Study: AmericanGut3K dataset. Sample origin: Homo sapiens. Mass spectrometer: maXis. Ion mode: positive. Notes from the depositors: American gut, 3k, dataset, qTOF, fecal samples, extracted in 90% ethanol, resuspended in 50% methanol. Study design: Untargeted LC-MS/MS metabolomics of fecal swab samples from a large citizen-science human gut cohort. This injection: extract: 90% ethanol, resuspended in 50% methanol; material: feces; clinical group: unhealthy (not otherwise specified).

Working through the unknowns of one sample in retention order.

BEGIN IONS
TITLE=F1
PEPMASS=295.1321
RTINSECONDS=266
79.0523 12
103.0518 13
107.0483 215 C7H7O+ (loss of C12H12O2)
108.0503 19
121.0642 595 C8H9O+ (loss of C11H10O2)
122.0664 51
131.0487 14
133.0646 13
145.0633 13
147.0794 384 C10H11O+ (loss of C9H8O2)
148.0834 55
149.0593 529 C9H9O2+ (loss of C10H10O)
150.0611 62
171.0787 20
173.0586 45 C11H9O2+ (loss of C8H10O)
187.0713 20
188.0810 20
235.1294 14
295.1330 999 C19H19O3+ precursor
END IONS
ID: Likely formula C19H18O3 ([M+H]+, ion C19H19O3+). (p = 0.72)

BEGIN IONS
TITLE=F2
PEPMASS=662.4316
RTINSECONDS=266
89.0603 290 C4H9O2+
133.0853 325
143.1063 869 C8H15O2+
144.1096 116
166.0886 60
187.1333 95 C10H19O3+
211.9600 77
231.1382 61 C15H19O2+
263.1238 61
276.1550 81
293.0284 72
310.1205 60
327.1984 93 C14H31O8+
370.4394 68
429.1154 75
509.3040 63
634.6520 65
643.4091 60
645.4039 267 C30H61O14+ (loss of NH3)
660.3780 98
660.8923 79
662.4334 999 C30H64NO14+ precursor
END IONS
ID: Ion formula probably C30H64NO14+. (p = 0.64)

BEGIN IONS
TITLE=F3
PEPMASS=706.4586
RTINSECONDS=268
89.0591 112 C4H9O2+
117.0871 83
133.0840 285
143.1063 980 C8H15O2+
144.1107 72
157.1007 110 C12H13+
187.1326 61 C10H19O3+
386.2146 60 C19H32NO7+
540.9031 65
565.2903 66
565.6450 72
635.4298 63
643.2325 60
689.4190 129
690.4390 65
691.7413 61
695.4422 66
703.2086 90
703.2548 55
703.9105 63
704.4065 127
706.4591 999 C32H68NO15+ precursor
END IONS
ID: Ion formula probably C32H68NO15+. This scan alone may not settle the call. (p = 0.82)

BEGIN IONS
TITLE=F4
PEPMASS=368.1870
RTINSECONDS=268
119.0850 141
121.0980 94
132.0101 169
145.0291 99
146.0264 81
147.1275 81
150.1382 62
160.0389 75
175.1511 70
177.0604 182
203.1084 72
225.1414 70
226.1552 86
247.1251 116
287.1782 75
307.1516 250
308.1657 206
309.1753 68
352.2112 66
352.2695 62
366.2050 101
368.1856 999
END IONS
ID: Ion formula probably C19H30NO4S+. This scan alone may not settle the call.

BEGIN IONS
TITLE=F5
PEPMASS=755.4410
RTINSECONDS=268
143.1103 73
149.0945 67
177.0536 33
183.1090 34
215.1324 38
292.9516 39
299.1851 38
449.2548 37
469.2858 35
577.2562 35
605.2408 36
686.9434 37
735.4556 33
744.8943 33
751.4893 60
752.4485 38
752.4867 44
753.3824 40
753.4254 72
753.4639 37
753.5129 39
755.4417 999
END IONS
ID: Ion formula probably C34H68NaO16+. This ion alone may not settle the call.

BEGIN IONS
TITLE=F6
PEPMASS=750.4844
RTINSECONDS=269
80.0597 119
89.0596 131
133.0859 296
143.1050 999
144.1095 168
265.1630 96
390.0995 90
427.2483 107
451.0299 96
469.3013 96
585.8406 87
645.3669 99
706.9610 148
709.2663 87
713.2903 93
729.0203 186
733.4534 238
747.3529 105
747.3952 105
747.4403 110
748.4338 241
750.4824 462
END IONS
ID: Ion formula probably C34H72NO16+. This scan alone may not settle the call. Some main peaks are unassigned, so the spectrum may be mixed.

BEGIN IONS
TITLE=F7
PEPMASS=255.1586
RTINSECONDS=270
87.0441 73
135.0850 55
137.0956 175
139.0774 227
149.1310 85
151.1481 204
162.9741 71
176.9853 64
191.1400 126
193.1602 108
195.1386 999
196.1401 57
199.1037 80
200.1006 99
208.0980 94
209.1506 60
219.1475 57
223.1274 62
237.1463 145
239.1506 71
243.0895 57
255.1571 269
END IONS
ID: Likely formula C14H22O4 ([M+H]+, ion C14H23O4+).

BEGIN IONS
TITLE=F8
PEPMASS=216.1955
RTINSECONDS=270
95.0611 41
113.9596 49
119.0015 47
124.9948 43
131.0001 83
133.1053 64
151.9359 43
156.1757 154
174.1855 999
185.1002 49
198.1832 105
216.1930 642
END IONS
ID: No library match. Ranked ion formulas (unconfirmed): C12H26NO2+ 0.78. Assuming C12H26NO2+: fragment formulas: 198.1832 C12H24NO+, 174.1855 C10H24NO+. Neutral losses: H2O to 198.1832, C2H2O to 174.1855.

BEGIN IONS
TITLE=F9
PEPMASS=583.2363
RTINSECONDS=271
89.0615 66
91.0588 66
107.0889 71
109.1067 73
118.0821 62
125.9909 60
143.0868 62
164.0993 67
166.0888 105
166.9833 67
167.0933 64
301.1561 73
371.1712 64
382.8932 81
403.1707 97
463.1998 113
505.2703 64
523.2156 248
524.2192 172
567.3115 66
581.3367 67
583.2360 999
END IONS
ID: Ion formula probably C28H39O13+. This scan alone may not settle the call.

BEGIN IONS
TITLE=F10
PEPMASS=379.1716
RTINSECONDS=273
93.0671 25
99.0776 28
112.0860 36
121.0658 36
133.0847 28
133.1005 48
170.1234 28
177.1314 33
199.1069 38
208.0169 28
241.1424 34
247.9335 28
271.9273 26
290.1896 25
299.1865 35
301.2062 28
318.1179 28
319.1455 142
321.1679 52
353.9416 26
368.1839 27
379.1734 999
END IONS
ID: The ion is C18H28NaO7+. This scan alone may not settle the call.

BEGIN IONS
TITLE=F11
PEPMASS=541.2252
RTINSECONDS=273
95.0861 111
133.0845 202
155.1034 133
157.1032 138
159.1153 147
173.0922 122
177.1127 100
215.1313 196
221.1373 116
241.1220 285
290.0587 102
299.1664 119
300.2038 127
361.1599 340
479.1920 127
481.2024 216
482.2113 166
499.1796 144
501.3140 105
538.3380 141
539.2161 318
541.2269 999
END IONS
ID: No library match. No formula scored well. Neutral losses: C2H4O2 to 481.2024, C6H12O6 to 361.1599. By mass alone: 95.0861 C7H11+.

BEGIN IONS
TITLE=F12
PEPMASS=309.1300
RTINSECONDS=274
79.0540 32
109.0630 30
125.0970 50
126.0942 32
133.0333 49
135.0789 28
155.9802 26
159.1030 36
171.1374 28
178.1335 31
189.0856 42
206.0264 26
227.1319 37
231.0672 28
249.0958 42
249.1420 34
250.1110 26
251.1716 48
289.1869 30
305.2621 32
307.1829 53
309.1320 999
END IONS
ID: Ion formula probably C14H22NaO6+. This scan alone may not settle the call.

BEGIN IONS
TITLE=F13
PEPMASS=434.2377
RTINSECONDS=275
95.0432 149
107.0857 171 C8H11+
109.0654 164 C7H9O+
119.0847 379 C9H11+
131.0876 221
133.1062 152
135.0672 111
135.1165 177 C10H15+
143.1079 149
150.1375 120
159.1172 288 C12H15+
177.1272 999 C12H17O+
179.1301 142
190.1404 142
218.1967 98
237.1486 502 C14H21O3+ (loss of C6H15NO6)
292.2239 152
297.1712 904 C19H23NO2+•
298.1704 152
299.1676 120 C12H27O8+ (loss of C8H9NO)
330.2103 120
357.1951 161
END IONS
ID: Ion formula probably C20H36NO9+. (p = 0.69)

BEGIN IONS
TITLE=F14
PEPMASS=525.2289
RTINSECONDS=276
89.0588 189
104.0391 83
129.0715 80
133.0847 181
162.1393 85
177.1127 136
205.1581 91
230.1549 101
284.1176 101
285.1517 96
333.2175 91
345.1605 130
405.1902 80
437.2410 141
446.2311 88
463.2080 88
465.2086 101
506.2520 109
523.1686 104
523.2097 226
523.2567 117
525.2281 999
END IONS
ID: Ion formula probably C24H38NaO11+. This scan alone may not settle the call.

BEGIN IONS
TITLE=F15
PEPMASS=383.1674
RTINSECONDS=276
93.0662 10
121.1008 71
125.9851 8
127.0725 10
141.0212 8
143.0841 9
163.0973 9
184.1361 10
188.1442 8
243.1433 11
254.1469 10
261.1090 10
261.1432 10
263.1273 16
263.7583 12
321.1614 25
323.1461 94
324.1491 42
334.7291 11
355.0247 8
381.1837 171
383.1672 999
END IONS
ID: Ion formula probably C17H28NaO8+. This scan alone may not settle the call.

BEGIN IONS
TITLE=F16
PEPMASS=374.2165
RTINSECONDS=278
79.0553 122
95.0852 50 C7H11+
109.0993 50
111.0757 53
121.1067 51
135.0818 51
148.0951 74
149.0662 57
149.1356 51
161.1327 161 C12H17+
165.0582 50
177.1278 147 C12H17O+ (loss of C6H15NO6)
178.1325 97
197.0600 60 C13H9O2+ (loss of C5H23NO5)
229.1489 50
237.1478 999 C14H21O3+ (loss of C4H11NO4)
237.9951 81
238.1474 122
239.1573 87
253.1380 57
299.1843 318 C16H27O5+ (loss of C2H5NO2)
323.1372 60
END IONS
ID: The ion is C18H32NO7+. This scan alone may not settle the call. (p = 0.92)

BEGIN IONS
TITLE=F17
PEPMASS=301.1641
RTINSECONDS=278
77.0366 44
79.0515 189
82.0682 34
83.0473 35
93.0695 258 C7H9+
94.0730 34
119.0839 43
121.1004 999 C9H13+ (loss of C6H12O6)
122.1019 106
135.1117 48
139.1085 56
160.8521 59
161.1335 63
179.1402 40
219.0734 42
221.1935 42
234.9773 58
237.0980 60
260.1143 39
263.2509 46
285.1756 38
297.7602 60
END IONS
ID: Likely formula C15H24O6 ([M+H]+, ion C15H25O6+). This scan alone may not settle the call. (p = 0.72)

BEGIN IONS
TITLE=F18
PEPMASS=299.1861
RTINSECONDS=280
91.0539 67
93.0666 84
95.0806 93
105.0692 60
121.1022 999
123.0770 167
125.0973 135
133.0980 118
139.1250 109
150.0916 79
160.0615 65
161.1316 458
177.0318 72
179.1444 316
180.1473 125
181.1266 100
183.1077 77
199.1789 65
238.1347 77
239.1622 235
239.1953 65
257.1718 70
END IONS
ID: The ion is C16H27O5+. This scan alone may not settle the call.

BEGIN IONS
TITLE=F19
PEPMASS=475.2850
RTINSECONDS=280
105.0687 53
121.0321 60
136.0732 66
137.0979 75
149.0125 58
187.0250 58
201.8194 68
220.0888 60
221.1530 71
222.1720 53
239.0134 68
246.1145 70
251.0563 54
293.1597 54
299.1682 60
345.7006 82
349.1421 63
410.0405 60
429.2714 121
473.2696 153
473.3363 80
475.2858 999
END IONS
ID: Ion formula probably C28H43O4S+. This scan alone may not settle the call.

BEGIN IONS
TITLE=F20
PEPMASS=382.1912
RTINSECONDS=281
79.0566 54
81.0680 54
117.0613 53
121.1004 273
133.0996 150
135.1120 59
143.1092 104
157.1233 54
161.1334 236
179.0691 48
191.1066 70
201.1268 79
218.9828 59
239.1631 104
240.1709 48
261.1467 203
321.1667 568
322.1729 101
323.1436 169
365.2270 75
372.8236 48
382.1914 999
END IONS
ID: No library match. No formula scored well. By mass alone: 135.1120 C5H15N2O2+, 121.1004 C9H13+.

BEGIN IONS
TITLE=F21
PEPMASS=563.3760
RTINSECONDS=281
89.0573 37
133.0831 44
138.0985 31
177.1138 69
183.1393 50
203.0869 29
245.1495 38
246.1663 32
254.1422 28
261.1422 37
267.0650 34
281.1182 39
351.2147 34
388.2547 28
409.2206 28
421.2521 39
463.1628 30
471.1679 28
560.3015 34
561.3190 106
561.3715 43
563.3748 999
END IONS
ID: The ion is C27H56NaO10+. This ion alone may not settle the call.

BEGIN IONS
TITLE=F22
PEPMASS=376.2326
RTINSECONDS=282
93.0670 220
95.0865 102
97.0624 109
121.1019 616
122.1055 115
135.1212 102
137.0937 102
149.0094 223
161.1309 766 C12H17+
171.1224 131
179.1425 606 C12H19O+ (loss of C6H15NO6)
180.1458 182
181.1581 217 C12H21O+ (loss of C6H13NO6)
204.9673 99
219.0037 128
227.9186 99
239.1662 999 C17H21N+•
299.1851 507 C16H27O5+ (loss of C2H7NO2)
300.1911 131
301.1651 278 C15H25O6+ (loss of C3H9NO)
306.2286 115
361.1223 140
END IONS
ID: The ion is C18H34NO7+. This scan alone may not settle the call. (p = 0.95)
